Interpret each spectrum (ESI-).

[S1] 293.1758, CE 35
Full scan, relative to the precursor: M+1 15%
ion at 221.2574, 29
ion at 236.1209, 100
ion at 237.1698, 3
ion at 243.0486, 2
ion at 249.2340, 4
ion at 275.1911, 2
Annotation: Best ion formula, uncertain: C17H25O4-. Retention 4525 s.

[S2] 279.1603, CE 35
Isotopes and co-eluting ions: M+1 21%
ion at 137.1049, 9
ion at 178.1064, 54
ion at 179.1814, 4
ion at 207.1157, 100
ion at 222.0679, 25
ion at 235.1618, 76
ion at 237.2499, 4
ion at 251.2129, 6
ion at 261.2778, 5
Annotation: Best ion formula, uncertain: C16H23O4-. Much of the strong signal is not assigned to this ion. Retention 4643 s.

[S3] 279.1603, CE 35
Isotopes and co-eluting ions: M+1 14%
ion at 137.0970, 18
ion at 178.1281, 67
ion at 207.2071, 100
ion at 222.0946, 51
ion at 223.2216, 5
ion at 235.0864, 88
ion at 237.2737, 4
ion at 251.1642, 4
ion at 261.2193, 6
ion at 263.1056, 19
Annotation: Best ion formula, uncertain: C16H23O4-. This scan alone may not settle the call. Much of the strong signal is not assigned to this ion. Retention 4666 s.

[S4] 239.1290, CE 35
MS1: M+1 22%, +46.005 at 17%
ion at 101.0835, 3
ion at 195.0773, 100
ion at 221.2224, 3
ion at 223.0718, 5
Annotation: Best ion formula, uncertain: C13H19O4-. Much of the strong signal is not assigned to this ion. Retention 4698 s.

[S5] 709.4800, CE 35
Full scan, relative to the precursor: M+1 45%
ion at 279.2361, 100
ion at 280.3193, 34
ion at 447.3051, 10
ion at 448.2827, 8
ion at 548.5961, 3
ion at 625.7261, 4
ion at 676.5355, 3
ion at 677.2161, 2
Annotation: Best ion formula, uncertain: C40H70O8P-. Much of the strong signal is not assigned to this ion. Retention 4729 s.

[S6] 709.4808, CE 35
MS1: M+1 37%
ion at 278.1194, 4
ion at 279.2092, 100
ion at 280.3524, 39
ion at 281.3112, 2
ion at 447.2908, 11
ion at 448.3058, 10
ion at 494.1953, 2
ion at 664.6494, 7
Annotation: Tentatively CCCCCC=CCC=CCCCCCCCC(=O)OCC(COP(=O)(O)OC)OC(=O)CCCCCCCC=CCC=CCCCCC or a related isomer (C40H71O8P, [M-H]-). This scan alone may not settle the call. Retention 4784 s.
Peaks:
279.2092: C14H32O3P-
Structure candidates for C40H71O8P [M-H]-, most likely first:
CCCCC=CCC=CCCCCCCCC(=O)OCC(COP(=O)(O)OCC)OC(=O)CCCCCCCC=CCC=CCCCCC: 9%
CCCCCC=CCC=CCCCCCCCC(=O)OCC(COP(=O)(O)OC)OC(=O)CCCCCCCC=CCC=CCCCCC: 5%
CCCC=CCC=CCCCCCCCC(=O)OCC(COP(=O)(O)OCCC)OC(=O)CCCCCCCC=CCC=CCCCCC: 3%
other: 83%

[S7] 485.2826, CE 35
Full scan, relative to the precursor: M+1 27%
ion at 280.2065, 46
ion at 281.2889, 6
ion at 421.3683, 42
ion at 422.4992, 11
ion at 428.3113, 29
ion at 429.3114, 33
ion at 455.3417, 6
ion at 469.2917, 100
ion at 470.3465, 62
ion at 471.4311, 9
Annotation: Best ion formula, uncertain: C29H42O4P-. This scan alone may not settle the call. Much of the strong signal is not assigned to this ion. Retention 4794 s.

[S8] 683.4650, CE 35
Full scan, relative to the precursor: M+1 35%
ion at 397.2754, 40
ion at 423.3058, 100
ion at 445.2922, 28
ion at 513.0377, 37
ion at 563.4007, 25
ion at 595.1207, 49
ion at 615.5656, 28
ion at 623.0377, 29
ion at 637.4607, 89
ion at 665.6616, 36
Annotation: Best ion formula, uncertain: C38H68O8P-. This scan alone may not settle the call. Retention 4811 s.

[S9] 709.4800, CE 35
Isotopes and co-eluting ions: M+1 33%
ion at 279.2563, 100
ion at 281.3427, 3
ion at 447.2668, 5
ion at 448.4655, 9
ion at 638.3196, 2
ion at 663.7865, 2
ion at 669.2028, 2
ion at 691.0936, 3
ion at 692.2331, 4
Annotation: Best ion formula, uncertain: C40H70O8P-. This scan alone may not settle the call. Much of the strong signal is not assigned to this ion. Retention 4813 s.

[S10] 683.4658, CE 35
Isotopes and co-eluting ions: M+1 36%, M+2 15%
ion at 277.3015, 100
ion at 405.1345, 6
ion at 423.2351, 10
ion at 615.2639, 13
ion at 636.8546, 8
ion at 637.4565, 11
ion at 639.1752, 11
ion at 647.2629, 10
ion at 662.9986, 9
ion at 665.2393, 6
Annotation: Best ion formula, uncertain: C38H68O8P-. This scan alone may not settle the call. Much of the strong signal is not assigned to this ion. Retention 4839 s.

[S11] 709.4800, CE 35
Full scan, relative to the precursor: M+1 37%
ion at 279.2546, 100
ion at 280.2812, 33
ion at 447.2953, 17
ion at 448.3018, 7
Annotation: The ion is C40H70O8P-. This scan alone may not settle the call. Much of the strong signal is not assigned to this ion. Retention 4896 s.

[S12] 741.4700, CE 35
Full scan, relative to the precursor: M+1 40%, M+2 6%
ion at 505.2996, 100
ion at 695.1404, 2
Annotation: Best ion formula, uncertain: C40H70O10P-. Retention 4912 s.

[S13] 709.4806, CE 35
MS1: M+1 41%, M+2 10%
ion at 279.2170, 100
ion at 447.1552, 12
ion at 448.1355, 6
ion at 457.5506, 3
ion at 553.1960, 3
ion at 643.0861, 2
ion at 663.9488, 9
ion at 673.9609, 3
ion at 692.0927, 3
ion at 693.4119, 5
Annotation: Ranked ion formulas (unconfirmed): C40H70O8P- (24% of fragment height). Retention 5007 s.

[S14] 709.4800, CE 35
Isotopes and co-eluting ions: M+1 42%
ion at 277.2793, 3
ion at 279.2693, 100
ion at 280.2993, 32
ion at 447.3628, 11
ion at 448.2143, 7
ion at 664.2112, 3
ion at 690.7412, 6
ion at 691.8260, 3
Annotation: Tentatively CCCCCC=CCC=CCCCCCCCC(=O)OCC(COP(=O)(O)OC)OC(=O)CCCCCCCC=CCC=CCCCCC or a related isomer (C40H71O8P, [M-H]-). This scan alone may not settle the call. Retention 5036 s.
Peaks:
447.3628: C25H52O4P-
279.2693: C19H35O-
Structure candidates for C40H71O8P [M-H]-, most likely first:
CCCCC=CCC=CCCCCCCCC(=O)OCC(COP(=O)(O)OCC)OC(=O)CCCCCCCC=CCC=CCCCCC: 6%
CCCCCC=CCC=CCCCCCCCC(=O)OCC(COP(=O)(O)OC)OC(=O)CCCCCCCC=CCC=CCCCCC: 4%
other: 90%

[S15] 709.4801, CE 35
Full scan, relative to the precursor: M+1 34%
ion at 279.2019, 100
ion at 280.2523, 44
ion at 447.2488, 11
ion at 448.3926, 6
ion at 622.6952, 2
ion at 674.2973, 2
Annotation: The ion is C40H70O8P-. This scan alone may not settle the call. Much of the strong signal is not assigned to this ion. Retention 5061 s.

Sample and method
Mass spectrometer: LTQ-FT (Thermo Fisher Scientific)
Run details: a blank or control run
Project: LC-MS analysis of parsley
Repository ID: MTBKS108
